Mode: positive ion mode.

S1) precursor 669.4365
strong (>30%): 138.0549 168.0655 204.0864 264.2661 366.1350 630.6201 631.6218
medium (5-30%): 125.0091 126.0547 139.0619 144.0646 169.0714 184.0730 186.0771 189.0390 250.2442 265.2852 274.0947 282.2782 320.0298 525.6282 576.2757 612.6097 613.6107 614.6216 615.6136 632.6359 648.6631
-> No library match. Formula: undetermined. Fragments with one fitting formula: 168.0655 C8H10NO3+, 144.0646 C6H10NO3+, 138.0549 C7H8NO2+, 126.0547 C6H8NO2+. It comes off at 802 s.

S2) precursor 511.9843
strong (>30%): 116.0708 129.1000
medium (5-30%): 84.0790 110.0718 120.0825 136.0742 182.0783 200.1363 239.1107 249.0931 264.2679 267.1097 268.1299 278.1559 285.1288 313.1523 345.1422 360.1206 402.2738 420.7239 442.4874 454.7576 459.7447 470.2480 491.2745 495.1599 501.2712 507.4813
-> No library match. Formula: undetermined. Fragments with one fitting formula: 116.0708 C5H10NO2+. It comes off at 808 s.

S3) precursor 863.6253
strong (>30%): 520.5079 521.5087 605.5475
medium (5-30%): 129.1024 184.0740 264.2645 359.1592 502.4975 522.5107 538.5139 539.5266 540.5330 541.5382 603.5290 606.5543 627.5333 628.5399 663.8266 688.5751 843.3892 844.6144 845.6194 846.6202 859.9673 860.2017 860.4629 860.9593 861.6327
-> Probably Hex2Cer 34:1;O2, C46H87NO13, as [M+H]+. What was isolated is the M+1 isotope of that ion. It comes off at 808 s.

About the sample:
Source: Homo sapiens
MS platform: maXis
Clinical group: cystic fibrosis
Method: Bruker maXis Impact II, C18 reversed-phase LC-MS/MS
Material: sputum
Extract: ethyl acetate and methanol
Study: Longitudinal CF Sputum Samples
Keywords: Cystic Fibrosis
